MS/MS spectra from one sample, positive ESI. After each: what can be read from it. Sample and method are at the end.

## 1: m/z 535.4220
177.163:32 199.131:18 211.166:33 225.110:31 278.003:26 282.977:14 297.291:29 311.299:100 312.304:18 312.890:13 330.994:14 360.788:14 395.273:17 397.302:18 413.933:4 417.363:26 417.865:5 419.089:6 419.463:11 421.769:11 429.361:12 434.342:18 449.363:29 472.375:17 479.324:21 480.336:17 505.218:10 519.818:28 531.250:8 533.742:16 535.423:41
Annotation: Composition C29H59O8+; not identified further. This scan alone may not settle the call. It comes off at 7.9 min.

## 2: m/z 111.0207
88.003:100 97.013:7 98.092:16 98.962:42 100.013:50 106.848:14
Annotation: Best ion formula, uncertain: C2H8O3P+. This scan alone may not settle the call. It comes off at 8.3 min.

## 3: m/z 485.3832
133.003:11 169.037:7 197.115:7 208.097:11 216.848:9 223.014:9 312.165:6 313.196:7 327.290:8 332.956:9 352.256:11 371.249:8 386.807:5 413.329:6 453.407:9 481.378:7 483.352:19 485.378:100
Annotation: Best ion formula, uncertain: C26H54NaO6+. Another ion of the same compound would help confirm this. It comes off at 8.0 min.

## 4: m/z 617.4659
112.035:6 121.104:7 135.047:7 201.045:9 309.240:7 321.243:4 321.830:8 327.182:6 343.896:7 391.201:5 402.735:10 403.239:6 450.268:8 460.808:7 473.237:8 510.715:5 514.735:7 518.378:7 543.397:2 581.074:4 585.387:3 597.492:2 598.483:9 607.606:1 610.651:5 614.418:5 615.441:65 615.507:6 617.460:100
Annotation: Best ion formula, uncertain: C32H66NaO9+. Another ion of the same compound would help confirm this. It comes off at 7.9 min.

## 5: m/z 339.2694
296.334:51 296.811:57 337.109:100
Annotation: Best ion formula, uncertain: C22H36NaO+. Another ion of the same compound would help confirm this. It comes off at 8.3 min.

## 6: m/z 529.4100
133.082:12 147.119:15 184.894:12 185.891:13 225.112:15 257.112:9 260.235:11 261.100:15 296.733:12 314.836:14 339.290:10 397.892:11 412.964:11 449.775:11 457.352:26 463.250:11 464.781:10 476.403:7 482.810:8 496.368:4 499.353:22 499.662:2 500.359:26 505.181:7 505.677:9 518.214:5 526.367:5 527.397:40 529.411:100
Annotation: Composition C28H58NaO7+; not identified further. Another ion of the same compound would help confirm this. It comes off at 8.0 min.

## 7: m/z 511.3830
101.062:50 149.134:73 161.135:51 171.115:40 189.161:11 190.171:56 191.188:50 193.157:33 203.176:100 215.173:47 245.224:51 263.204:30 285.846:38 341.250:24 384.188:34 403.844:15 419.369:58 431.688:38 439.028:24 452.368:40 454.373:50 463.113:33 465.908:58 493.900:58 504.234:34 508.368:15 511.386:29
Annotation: Best ion formula, uncertain: C33H51O4+. This scan alone may not settle the call. Much of the strong signal is not assigned to this ion. It comes off at 8.0 min.

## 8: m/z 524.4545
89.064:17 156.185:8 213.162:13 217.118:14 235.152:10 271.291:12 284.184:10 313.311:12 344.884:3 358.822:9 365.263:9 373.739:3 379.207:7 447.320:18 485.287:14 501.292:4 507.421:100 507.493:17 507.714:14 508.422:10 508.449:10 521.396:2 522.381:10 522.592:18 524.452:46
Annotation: Best ion formula, uncertain: C28H62NO7+. This scan alone may not settle the call. It comes off at 8.0 min.

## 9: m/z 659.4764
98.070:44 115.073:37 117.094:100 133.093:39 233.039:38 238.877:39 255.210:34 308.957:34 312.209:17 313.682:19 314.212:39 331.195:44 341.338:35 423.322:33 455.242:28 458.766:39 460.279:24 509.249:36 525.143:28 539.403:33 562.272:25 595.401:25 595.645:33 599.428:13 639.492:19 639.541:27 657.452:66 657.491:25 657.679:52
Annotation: Best ion formula, uncertain: C34H68NaO10+. Another ion of the same compound would help confirm this. It comes off at 8.2 min.

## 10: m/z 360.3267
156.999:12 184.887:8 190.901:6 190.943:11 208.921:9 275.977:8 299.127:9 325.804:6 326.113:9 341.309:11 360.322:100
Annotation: Best ion formula, uncertain: C22H43NNaO+. Another ion of the same compound would help confirm this. It comes off at 8.4 min.

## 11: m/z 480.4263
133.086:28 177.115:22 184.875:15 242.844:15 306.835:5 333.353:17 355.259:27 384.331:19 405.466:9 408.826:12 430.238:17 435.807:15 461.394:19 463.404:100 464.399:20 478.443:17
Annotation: Composition C26H58NO6+; not identified further. This scan alone may not settle the call. It comes off at 8.0 min.

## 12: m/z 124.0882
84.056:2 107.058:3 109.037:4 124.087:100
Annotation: Best ion formula, uncertain: C6H10N3+. This scan alone may not settle the call. It comes off at 8.0 min.

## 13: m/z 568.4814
81.006:4 89.067:8 90.065:7 111.040:4 133.085:9 162.905:4 177.112:5 177.128:4 178.117:4 181.082:5 239.140:7 269.250:6[C17H33O2+] 281.294:4 294.934:4 305.864:5 324.125:4 327.199:20[C14H31O8+] 366.015:3 413.925:3 414.381:6 419.372:6[C24H51O5+] 430.916:4 452.782:4 463.428:4 496.421:5 497.340:4 507.432:5 511.504:3 519.438:5 542.951:6 544.818:5 551.453:98[C30H63O8+ (NH3 lost)] 552.410:4 552.455:20 555.088:4 568.477:100[precursor]
Annotation: Tentatively CCCCCCCCCCCCCCCCOCCOCCOCCOCCOCCOCCOCCO or a related isomer (C30H62O8, [M+NH4]+). This scan alone may not settle the call. Estimated probability 0.58. It comes off at 7.9 min.
Ranked candidates for C30H62O8 [M+NH4]+: CCCCCCCCCCCCCCCCOCCOCCOCCOCCOCCOCCOCCO 0.58; other 0.42

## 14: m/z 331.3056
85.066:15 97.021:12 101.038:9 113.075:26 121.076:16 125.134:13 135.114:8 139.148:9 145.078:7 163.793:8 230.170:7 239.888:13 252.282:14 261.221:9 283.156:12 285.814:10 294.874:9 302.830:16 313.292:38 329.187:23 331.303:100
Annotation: Fragments with one fitting formula: 139.148 C10H19+, 125.134 C9H17+. It comes off at 8.3 min.

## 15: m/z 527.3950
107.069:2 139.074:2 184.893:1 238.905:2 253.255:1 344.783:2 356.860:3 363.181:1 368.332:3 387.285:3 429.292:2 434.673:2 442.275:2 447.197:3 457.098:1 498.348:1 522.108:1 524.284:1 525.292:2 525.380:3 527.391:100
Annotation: Composition C28H56NaO7+; not identified further. Another ion of the same compound would help confirm this. It comes off at 8.2 min.

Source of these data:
Sample origin: Homo sapiens
Instrument: maXis
Run details: method: C18 reverse phase, ESI positive, maXis; extract: ethanol-water 1:1; material: facial skin swab; clinical group: healthy
Data set: Shiseido skin samples
Keywords: skin, beauty products
